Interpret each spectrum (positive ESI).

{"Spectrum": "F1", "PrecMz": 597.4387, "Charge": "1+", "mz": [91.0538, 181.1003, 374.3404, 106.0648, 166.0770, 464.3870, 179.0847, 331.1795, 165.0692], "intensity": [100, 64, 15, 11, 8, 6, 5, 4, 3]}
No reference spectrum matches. Formula candidates: C40H57N2O2+ (score 0.60, explains 100%). The first would be C40H56N2O2 as [M+H]+. Under C40H57N2O2+: peaks explained: 464.3870 C32H50NO+, 374.3404 C25H44NO+, 181.1003 C14H13+, 179.0847 C14H11+, 106.0648 C7H8N+, 91.0538 C7H7+. Retention 12.4 min.

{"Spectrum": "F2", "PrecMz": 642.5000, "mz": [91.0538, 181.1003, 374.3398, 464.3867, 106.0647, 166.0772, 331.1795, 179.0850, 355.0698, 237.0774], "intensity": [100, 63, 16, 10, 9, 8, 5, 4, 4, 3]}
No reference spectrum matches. Formula: undetermined. Fragments with one fitting formula: 106.0647 C7H8N+, 91.0538 C7H7+. Retention 12.3 min.

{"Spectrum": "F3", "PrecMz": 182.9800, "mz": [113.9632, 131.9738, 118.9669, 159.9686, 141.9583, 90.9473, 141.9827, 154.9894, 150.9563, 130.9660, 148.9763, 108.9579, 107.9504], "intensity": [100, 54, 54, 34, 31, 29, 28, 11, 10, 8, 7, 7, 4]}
Reads as inorganic or metal-containing ion. Retention 12.1 min.

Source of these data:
Source given for the study: environmental samples
MS platform: Q Exactive
Sample metadata: extract: solid phase extraction (PPL), methanol; method: C18 reverse phase, positive mode, Q Exactive; material: soil dissolved organic matter; setting: Amazon rain-forest soil
Data set: Soil DOM
MassIVE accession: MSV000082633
